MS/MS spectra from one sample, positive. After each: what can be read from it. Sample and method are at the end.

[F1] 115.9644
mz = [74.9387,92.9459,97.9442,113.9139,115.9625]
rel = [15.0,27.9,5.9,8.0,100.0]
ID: Reads as inorganic or metal-containing ion. This scan alone may not settle the call. Observed at 12.2 min.

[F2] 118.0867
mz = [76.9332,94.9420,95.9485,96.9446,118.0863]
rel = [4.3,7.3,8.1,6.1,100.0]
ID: Tentative composition C5H12NO2+. Observed at 12.3 min.

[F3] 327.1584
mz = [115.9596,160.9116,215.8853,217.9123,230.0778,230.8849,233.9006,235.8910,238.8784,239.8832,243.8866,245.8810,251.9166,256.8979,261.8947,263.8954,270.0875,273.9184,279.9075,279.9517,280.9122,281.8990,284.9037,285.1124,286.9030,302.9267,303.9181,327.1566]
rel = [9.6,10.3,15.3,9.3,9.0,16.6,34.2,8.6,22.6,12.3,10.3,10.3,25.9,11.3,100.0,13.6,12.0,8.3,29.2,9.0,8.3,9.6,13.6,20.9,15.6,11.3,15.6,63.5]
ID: Tentative composition C20H23O4+. Much of the strong signal is not assigned to this ion. Observed at 12.4 min.

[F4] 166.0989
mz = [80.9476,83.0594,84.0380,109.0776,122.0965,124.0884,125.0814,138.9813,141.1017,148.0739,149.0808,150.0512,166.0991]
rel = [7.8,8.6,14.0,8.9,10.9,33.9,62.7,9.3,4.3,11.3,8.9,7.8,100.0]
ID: Tentative composition C8H12N3O+. This scan alone may not settle the call. Observed at 12.7 min.

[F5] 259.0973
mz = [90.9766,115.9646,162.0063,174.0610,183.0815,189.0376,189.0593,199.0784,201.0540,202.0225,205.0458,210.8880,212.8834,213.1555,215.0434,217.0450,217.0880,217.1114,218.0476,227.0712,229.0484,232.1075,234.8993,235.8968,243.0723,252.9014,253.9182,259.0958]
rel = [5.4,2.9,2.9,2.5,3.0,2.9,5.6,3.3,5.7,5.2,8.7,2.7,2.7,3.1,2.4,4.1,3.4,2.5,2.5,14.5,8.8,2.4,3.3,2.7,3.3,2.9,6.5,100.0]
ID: Tentative composition C15H15O4+. Observed at 12.2 min.

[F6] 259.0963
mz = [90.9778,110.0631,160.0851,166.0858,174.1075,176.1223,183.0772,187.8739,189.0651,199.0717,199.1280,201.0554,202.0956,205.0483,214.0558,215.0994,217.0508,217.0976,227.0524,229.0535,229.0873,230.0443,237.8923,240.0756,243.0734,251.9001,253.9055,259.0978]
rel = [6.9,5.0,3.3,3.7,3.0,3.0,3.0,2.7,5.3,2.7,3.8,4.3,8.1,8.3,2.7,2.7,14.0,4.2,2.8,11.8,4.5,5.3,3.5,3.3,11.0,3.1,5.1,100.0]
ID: Composition C15H15O4+; not identified further. Observed at 12.6 min.

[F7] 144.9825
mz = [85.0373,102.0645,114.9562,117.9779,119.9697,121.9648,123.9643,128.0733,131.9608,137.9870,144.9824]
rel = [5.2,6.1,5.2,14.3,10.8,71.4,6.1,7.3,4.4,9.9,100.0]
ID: Reads as inorganic or metal-containing ion. Observed at 12.3 min.

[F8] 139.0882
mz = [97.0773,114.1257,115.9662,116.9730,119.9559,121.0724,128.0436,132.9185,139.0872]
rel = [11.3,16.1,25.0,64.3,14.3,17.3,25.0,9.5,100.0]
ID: Precursor loses C2H2O to 97.0773. Small ions: 97.0773 C5H9N2+. Observed at 12.6 min.

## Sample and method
Species: Citrus sinensis
Mass spectrometer: maXis 4G
Preparation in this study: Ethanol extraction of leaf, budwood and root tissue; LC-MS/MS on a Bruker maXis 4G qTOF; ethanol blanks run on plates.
This injection: extract: ethanol; strain: Temple scion; setting: orchard grove; disease rating: 3; material: Roots; genotype: rootstock Cleopatra Mandarin
Project: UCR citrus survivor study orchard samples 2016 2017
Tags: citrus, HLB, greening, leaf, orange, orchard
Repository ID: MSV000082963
